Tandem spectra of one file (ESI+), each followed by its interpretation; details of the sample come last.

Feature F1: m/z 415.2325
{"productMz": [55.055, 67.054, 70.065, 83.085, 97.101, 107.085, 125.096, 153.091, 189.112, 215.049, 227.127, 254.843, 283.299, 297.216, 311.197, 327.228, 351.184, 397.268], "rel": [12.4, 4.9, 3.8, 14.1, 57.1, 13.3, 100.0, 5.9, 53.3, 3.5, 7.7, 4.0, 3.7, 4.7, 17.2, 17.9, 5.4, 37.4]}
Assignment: Composition C21H35O8+; not identified further. A better scan would help confirm this. RT = 5.1 min.
Peak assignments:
55.055 C4H7+
67.054 C5H7+
83.085 C6H11+
97.101 C7H13+
107.085 C8H11+
125.096 C8H13O+
153.091 C9H13O2+
189.112 C9H17O4+
227.127 C12H19O4+

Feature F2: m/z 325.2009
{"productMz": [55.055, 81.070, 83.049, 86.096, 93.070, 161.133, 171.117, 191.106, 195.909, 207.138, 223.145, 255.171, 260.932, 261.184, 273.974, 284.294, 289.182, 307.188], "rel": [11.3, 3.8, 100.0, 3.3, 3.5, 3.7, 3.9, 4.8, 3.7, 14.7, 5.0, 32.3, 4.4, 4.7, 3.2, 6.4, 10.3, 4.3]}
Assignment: Ion formula probably C18H29O5+. RT = 4.8 min.
Peak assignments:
55.055 C4H7+
83.049 C5H7O+
191.106 C12H15O2+
207.138 C13H19O2+
261.184 C17H25O2+ (CH2O2 + H2O lost)

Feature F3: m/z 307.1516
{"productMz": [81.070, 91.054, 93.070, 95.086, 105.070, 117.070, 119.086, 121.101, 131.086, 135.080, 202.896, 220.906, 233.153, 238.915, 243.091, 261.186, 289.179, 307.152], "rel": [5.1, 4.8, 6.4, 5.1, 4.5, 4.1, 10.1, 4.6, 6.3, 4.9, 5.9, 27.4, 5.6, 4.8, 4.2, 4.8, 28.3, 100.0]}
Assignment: Ion formula probably C15H24NaO5+. RT = 4.7 min.
Structure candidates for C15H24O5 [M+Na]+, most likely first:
Dihydroartemisinin, CC1CCC2C(C)C(O)OC3OC4(C)CCC1C32OO4 (26%)
none of these (74%)
Peak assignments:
81.070 C6H9+
91.054 C7H7+
93.070 C7H9+
95.086 C7H11+
105.070 C8H9+
117.070 C9H9+
119.086 C9H11+
121.101 C9H13+
131.086 C10H11+
135.080 C9H11O+
233.153 C15H21O2+ (H3NaO3 lost)
307.152 C15H24NaO5+ (precursor)

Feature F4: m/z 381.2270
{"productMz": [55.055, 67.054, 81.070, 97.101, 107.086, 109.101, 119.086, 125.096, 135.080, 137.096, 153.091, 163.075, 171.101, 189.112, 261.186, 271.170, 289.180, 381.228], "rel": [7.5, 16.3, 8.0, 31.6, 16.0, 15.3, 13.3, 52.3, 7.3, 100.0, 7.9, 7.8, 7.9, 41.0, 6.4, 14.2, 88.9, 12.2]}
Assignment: Ion formula probably C21H33O6+. RT = 4.6 min.
Peak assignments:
55.055 C4H7+
67.054 C5H7+
81.070 C6H9+
97.101 C7H13+
107.086 C8H11+
109.101 C8H13+
119.086 C9H11+
125.096 C8H13O+
135.080 C9H11O+
137.096 C9H13O+
153.091 C9H13O2+
163.075 C10H11O2+
171.101 C9H15O3+
189.112 C9H17O4+
261.186 C17H25O2+
271.170 C18H23O2+
289.180 C18H25O3+ (C3H8O3 lost)
381.228 C21H33O6+ (precursor)

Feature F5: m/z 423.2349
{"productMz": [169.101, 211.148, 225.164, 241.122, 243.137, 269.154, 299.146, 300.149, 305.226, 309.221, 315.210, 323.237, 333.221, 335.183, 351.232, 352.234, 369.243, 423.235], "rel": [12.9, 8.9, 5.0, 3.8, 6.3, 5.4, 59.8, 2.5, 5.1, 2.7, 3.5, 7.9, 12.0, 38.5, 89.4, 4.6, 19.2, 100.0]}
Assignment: Ion formula probably C21H36NaO7+. A better scan would help confirm this. RT = 4.8 min

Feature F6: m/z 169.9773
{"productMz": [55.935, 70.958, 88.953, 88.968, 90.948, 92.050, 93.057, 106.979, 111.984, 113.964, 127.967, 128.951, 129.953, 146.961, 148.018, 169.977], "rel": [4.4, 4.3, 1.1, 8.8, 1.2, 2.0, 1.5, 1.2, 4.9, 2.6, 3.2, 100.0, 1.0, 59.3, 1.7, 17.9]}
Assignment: Reads as inorganic or metal-containing ion. RT = 5.2 min

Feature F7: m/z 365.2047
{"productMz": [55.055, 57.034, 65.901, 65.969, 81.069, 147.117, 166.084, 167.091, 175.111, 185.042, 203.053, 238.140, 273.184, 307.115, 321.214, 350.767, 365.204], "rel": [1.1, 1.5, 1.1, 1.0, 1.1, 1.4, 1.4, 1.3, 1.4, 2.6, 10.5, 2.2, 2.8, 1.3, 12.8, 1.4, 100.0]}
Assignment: Ion formula probably C17H30N2NaO5+. RT = 5.1 min

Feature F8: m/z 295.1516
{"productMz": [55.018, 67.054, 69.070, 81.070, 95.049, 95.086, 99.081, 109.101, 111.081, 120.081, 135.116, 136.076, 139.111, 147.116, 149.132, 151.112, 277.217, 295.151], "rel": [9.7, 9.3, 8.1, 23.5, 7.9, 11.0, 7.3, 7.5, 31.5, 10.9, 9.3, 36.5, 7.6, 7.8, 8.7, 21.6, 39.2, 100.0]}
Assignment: Fragments with one fitting formula: 151.112 C10H15O+, 149.132 C11H17+, 136.076 C8H10NO+, 135.116 C10H15+, 120.081 C8H10N+, 111.081 C7H11O+, 109.101 C8H13+, 99.081 C6H11O+, 95.086 C7H11+, 95.049 C6H7O+, 81.070 C6H9+, 69.070 C5H9+, 67.054 C5H7+, 55.018 C3H3O+. Commonly read as 136.076 (tyrosine immonium), 120.081 (phenylalanine immonium), though other structures fit. RT = 4.6 min

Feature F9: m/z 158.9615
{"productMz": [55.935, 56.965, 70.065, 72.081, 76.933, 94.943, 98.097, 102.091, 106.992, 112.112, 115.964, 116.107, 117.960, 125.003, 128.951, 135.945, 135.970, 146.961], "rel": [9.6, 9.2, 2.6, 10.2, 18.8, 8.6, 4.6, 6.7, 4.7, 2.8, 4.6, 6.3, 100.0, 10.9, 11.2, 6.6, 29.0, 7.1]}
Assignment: Reads as inorganic or metal-containing ion. RT = 4.5 min

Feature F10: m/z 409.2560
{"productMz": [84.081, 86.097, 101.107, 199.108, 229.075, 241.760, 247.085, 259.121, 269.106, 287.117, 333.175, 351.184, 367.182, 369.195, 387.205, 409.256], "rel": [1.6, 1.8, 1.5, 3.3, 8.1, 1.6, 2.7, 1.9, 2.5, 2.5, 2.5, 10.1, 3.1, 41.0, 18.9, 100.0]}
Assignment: Ion formula probably C21H38NaO6+. This ion alone may not settle the call. RT = 5.1 min

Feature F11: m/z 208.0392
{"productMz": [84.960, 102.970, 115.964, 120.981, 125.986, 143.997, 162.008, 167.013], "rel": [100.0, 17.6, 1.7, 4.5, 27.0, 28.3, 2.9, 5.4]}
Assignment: Reads as calcium adduct ion (CaC7H10N3O2+). RT = 4.8 min

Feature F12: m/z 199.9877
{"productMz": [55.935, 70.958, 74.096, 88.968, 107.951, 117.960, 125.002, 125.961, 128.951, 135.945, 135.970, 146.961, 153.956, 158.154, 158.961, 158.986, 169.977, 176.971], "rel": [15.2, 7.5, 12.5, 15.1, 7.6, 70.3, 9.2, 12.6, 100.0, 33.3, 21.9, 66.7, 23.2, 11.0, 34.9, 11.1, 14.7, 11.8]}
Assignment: Reads as inorganic or metal-containing ion. RT = 4.6 min

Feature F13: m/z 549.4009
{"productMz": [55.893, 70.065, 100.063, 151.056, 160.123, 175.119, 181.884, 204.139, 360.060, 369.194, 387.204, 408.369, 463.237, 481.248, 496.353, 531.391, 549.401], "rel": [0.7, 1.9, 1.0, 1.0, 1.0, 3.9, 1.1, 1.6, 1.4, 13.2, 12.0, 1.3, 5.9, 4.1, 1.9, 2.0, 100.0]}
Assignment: Composition C30H53N4O5+; not identified further. A better scan would help confirm this. RT = 4.9 min

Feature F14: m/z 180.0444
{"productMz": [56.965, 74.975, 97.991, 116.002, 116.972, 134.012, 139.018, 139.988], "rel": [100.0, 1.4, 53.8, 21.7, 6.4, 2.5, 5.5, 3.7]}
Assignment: Reads as calcium adduct ion (CaC6H10N3O+). RT = 5.0 min

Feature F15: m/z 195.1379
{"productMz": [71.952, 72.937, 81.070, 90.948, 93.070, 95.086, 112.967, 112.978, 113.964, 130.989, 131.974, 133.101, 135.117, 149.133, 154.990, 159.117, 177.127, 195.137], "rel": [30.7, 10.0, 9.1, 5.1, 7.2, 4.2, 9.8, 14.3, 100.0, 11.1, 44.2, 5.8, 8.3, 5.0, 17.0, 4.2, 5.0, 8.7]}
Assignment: Ion formula probably C12H19O2+. Some main peaks are unassigned, so the spectrum may be mixed. RT = 4.9 min

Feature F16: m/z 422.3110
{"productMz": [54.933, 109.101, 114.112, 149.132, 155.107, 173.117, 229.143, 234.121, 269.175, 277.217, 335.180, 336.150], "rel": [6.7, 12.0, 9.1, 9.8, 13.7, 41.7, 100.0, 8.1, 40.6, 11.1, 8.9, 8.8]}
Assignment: C21H44NO7+; most likely C21H40O7 as [M+NH4]+. No structure assigned. Likely class: Fatty Acyls. RT = 4.6 min.
Peak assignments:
109.101 C8H13+
149.132 C11H17+
155.107 C9H15O2+
173.117 C9H17O3+
229.143 C12H21O4+
277.217 C18H29O2+

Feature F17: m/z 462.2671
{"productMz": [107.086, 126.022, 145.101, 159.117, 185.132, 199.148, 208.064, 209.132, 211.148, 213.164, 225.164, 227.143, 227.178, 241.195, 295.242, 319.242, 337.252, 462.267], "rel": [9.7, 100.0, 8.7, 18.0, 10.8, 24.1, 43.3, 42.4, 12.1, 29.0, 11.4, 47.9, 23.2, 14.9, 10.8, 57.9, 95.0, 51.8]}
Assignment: Ion formula probably C26H40NO4S+. RT = 4.6 min.
Peak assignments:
107.086 C8H11+
126.022 C2H8NO3S+
145.101 C11H13+
159.117 C12H15+
185.132 C14H17+
199.148 C15H19+
208.064 C7H14NO4S+
209.132 C16H17+
211.148 C16H19+
213.164 C16H21+
225.164 C17H21+
227.143 C16H19O+
227.178 C17H23+
241.195 C18H25+
295.242 C22H31+
319.242 C24H31+
337.252 C24H33O+
462.267 C26H40NO4S+ (precursor)

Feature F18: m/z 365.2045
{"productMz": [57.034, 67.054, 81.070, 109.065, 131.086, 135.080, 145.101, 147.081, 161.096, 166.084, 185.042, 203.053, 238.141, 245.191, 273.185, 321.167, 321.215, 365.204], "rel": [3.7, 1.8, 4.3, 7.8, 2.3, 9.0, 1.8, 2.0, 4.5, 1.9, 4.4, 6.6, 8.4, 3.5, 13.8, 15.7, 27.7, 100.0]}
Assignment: Ion formula probably C17H30N2NaO5+. This ion alone may not settle the call. RT = 4.8 min.
Peak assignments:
57.034 C3H5O+
67.054 C5H7+
81.070 C6H9+
109.065 C7H9O+
131.086 C10H11+
135.080 C9H11O+
145.101 C11H13+
147.081 C10H11O+
161.096 C11H13O+
166.084 C7H13NNaO2+
185.042 C6H10NaO5+
238.141 C11H21NNaO3+
321.167 C16H26NaO5+ (CH4N2 lost)
321.215 C16H30N2NaO3+ (CO2 lost)
365.204 C17H30N2NaO5+ (precursor)

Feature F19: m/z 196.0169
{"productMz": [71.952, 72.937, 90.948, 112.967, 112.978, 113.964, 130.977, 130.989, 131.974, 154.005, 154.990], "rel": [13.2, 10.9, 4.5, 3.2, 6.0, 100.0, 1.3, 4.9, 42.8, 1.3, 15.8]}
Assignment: Reads as inorganic or metal-containing ion. RT = 4.8 min

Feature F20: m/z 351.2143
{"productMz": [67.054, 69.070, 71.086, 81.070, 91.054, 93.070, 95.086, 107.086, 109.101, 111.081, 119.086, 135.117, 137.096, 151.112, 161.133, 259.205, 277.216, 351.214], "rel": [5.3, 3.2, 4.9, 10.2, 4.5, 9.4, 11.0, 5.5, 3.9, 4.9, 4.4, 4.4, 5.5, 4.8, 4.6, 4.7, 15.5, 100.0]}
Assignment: Ion formula probably C18H32NaO5+. A better scan would help confirm this. RT = 4.7 min.
Peak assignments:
67.054 C5H7+
69.070 C5H9+
71.086 C5H11+
81.070 C6H9+
91.054 C7H7+
93.070 C7H9+
95.086 C7H11+
107.086 C8H11+
109.101 C8H13+
111.081 C7H11O+
119.086 C9H11+
135.117 C10H15+
137.096 C9H13O+
151.112 C10H15O+
161.133 C12H17+
259.205 C18H27O+ (H5NaO4 lost)
277.216 C18H29O2+ (H3NaO3 lost)
351.214 C18H32NaO5+ (precursor)

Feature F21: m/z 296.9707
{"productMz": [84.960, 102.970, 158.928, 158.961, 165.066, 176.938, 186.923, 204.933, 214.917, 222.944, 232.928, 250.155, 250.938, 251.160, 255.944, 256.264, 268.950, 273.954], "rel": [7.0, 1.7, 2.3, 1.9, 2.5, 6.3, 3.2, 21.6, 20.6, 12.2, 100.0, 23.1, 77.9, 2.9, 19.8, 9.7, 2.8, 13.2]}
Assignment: Reads as inorganic or metal-containing ion. RT = 4.7 min

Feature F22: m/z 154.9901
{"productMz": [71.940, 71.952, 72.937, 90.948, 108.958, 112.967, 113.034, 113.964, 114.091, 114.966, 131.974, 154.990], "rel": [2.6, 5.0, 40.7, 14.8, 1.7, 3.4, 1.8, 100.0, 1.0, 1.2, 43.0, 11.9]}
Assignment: Reads as inorganic or metal-containing ion. RT = 5.2 min

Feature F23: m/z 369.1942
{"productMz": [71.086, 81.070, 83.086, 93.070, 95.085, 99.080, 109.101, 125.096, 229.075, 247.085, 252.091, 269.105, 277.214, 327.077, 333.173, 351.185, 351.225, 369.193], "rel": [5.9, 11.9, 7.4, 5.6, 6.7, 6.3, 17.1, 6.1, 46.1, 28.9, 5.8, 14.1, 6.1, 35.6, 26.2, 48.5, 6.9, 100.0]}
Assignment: Ion formula probably C20H25N4O3+. RT = 4.9 min

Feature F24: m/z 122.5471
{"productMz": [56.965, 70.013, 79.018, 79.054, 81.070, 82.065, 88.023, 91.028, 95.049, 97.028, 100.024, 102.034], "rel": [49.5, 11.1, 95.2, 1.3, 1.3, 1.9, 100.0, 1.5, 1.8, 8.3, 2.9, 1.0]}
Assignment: Unknown. RT = 4.5 min

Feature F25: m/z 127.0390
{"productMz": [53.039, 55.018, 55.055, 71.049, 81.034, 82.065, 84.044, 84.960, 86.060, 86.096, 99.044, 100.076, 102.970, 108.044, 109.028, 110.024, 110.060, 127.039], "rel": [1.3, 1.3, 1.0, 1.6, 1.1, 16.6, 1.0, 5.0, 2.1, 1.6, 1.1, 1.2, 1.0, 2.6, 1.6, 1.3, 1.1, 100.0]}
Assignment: Composition C6H7O3+; not identified further. RT = 5.0 min

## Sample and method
Organism listed for the study: Mammalia
Acquired on: Q Exactive
Extract: 50% methanol
Method: LC-MS/MS, Q Exactive, DDA
Material: in vitro digested food
Data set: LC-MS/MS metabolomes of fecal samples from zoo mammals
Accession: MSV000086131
